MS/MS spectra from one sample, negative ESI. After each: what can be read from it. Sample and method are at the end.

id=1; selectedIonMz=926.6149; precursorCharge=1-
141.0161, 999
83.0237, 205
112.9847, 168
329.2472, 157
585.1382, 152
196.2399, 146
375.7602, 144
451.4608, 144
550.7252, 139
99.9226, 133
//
Ion formula probably C50H89NO12P-. Another ion of the same compound would help confirm this. Much of the strong signal is not assigned to this ion. Observed at 853 s. Collision energy 24.

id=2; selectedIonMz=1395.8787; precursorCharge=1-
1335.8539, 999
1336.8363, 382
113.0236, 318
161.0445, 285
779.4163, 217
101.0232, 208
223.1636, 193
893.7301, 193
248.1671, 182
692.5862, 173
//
Ion formula probably C70H127N2O25-. Observed at 854 s. Collision energy 24.
Peak formulas, by exact mass: 248.1671: C15H22NO2-; 893.7301: C50H101O12-; 1335.8539: C68H123N2O23- (loss of C2H4O2); 1336.8363: C68H122NO24- (loss of C2H5NO)

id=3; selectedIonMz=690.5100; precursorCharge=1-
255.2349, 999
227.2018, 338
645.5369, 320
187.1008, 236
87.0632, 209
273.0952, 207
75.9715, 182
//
Ion formula probably C37H73NO8P-. A better scan would help confirm this. Observed at 837 s. Collision energy 24.

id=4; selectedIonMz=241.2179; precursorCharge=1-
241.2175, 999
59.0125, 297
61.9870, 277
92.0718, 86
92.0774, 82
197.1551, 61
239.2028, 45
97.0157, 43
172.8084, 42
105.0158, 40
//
Ion formula probably C15H29O2-. May be an in-source fragment. The spectrum may be mixed. Observed at 854 s. Collision energy 24.

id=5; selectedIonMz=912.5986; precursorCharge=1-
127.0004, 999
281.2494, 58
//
Ion formula probably C47H88NNaO12P-. Another ion of the same compound would help confirm this. Observed at 827 s. Collision energy 24.

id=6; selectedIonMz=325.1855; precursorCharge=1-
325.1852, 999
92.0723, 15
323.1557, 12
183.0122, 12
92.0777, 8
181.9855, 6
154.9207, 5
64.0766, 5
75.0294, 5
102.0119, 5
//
Ion C18H29O3S-, likely [M-H]- of C18H30O3S; structure open. Observed at 860 s. Collision energy 24.

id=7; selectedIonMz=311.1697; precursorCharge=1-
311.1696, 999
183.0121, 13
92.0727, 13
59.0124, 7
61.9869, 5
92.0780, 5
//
The ion is C17H27O3S-. Observed at 844 s. Collision energy 24.

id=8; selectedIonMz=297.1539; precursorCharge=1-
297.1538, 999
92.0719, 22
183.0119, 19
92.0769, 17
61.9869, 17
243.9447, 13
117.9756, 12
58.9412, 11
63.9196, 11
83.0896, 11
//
The ion is C16H25O3S-. A better scan would help confirm this. Observed at 851 s. Collision energy 24.

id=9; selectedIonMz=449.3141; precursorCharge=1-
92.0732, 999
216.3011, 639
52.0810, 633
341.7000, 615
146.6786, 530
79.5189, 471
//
Ion formula probably C23H45O8-. May be an in-source fragment. Much of the strong signal is not assigned to this ion. Observed at 857 s. Collision energy 24.

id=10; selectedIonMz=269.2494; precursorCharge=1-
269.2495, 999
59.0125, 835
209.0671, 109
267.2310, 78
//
The ion is C17H33O2-. A better scan would help confirm this. The spectrum may be mixed. Observed at 838 s. Collision energy 24.

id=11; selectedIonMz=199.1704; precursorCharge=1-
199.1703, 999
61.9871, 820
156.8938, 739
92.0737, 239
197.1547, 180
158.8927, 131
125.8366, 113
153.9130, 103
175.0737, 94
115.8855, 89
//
Reads as inorganic or metal-containing ion. The spectrum may be mixed. Observed at 856 s. Collision energy 24.

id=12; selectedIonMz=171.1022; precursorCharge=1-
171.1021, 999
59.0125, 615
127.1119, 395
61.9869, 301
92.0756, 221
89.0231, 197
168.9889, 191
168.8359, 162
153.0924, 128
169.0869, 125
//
Neutral losses: CO2 to 127.1119. The spectrum may be mixed. Observed at 846 s. Collision energy 24.

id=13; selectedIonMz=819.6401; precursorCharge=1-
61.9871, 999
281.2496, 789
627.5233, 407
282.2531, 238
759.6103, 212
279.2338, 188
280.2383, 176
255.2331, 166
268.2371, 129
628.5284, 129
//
No annotation. The spectrum may be mixed. Observed at 815 s. Collision energy 24.

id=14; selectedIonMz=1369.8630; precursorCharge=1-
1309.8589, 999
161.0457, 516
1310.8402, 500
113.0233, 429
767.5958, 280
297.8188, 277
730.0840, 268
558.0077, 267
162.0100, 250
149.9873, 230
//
Ion formula probably C68H125N2O25-. Observed at 861 s. Collision energy 24.

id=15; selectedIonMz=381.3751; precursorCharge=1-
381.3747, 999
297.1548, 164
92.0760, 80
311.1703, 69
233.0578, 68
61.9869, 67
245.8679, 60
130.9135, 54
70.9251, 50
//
Ion formula probably C25H49O2-. Observed at 836 s. Collision energy 24.

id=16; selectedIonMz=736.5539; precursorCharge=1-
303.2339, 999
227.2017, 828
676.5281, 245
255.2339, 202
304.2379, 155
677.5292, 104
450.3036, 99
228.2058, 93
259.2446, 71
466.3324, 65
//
Tentatively the lipid PC O-30:0 (C38H78NO7P, [M+HCOO]-). A better scan would help confirm this. Observed at 832 s. Collision energy 24.
Peak formulas, by exact mass: 227.2017: C14H27O2-; 255.2339: C16H31O2-; 259.2446: C19H31-; 303.2339: C20H31O2-; 466.3324: C23H49NO6P-

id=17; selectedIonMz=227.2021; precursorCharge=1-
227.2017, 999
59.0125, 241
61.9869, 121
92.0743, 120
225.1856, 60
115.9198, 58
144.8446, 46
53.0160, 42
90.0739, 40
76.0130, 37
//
Ion formula probably C14H27O2-. May be an in-source fragment. Observed at 861 s. Collision energy 24.

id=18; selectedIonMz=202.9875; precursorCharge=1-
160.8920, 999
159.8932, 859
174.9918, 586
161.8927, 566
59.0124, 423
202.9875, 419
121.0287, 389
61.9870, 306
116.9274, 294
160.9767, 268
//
Reads as inorganic or metal-containing ion. Observed at 826 s. Collision energy 24.

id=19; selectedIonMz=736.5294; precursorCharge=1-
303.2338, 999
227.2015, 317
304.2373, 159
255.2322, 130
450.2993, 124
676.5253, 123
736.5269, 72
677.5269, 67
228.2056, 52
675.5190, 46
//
Ion C42H75NO7P-, likely [M-H]- of C42H76NO7P; structure open. Class: Glycerophospholipids. Observed at 824 s. Collision energy 24.
Peak formulas, by exact mass: 227.2015: C14H27O2-; 303.2338: C20H31O2-; 450.2993: C22H45NO6P-; 736.5269: C42H75NO7P- (precursor)

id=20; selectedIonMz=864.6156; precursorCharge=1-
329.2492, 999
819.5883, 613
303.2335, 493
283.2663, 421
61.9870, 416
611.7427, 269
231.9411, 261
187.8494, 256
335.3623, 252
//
Ion formula probably C49H87NO9P-. Observed at 819 s. Collision energy 24.

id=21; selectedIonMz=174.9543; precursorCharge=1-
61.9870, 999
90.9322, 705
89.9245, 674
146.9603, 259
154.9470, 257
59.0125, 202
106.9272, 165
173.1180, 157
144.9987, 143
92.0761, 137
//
Reads as inorganic or metal-containing ion. Observed at 840 s. Collision energy 24.

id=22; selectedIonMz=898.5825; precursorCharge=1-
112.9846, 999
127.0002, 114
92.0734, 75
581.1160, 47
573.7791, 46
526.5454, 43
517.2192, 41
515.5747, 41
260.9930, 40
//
Ion formula probably C46H86NNaO12P-. Another ion of the same compound would help confirm this. Observed at 833 s. Collision energy 24.

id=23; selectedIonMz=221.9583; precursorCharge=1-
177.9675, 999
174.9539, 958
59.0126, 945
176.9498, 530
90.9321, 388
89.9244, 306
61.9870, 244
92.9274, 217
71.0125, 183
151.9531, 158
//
Reads as inorganic or metal-containing ion. Observed at 849 s. Collision energy 24.

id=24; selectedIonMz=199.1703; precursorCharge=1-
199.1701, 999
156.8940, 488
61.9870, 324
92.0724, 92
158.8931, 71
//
Reads as inorganic or metal-containing ion. Observed at 835 s. Collision energy 24.

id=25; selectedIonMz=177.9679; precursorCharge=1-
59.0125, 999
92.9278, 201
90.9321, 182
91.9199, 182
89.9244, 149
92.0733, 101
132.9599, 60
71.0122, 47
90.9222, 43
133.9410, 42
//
Reads as inorganic or metal-containing ion. Observed at 820 s. Collision energy 24.

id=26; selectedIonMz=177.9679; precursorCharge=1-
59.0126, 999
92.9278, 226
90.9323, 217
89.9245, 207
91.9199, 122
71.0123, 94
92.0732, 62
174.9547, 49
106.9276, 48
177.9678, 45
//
Reads as inorganic or metal-containing ion. Observed at 857 s. Collision energy 24.

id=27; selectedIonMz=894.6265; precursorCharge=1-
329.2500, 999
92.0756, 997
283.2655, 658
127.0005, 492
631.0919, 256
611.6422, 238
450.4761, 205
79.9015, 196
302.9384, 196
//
Ion formula probably C50H89NO10P-. Observed at 813 s. Collision energy 24.
Peak formulas, by exact mass: 283.2655: C18H35O2-; 329.2500: C22H33O2-

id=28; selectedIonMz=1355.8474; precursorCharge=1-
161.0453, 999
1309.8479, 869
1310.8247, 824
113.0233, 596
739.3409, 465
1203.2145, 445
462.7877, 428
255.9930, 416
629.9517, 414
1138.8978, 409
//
Ion formula probably C67H123N2O25-. Another ion of the same compound would help confirm this. Observed at 861 s. Collision energy 24.

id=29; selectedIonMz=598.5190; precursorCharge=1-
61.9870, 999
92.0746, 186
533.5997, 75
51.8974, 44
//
Reads as inorganic or metal-containing ion. Observed at 851 s. Collision energy 24.

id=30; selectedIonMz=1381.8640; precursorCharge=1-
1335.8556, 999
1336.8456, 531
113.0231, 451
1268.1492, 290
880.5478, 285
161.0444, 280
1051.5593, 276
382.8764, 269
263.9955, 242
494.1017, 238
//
Ion formula probably C69H125N2O25-. Another ion of the same compound would help confirm this. Observed at 854 s. Collision energy 24.

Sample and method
Species: Homo sapiens
MS platform: Thermo Q Exactive Orbitrap
Sample metadata: strain: THP1; genotype: IFITM3 overexpression; material: cultured cells; chromatography: Reversed phase; ACQUITY UPLC HSS T3 (150 x 2.1mm,1.8um); group: THP1 Oe-IFITM3
Title: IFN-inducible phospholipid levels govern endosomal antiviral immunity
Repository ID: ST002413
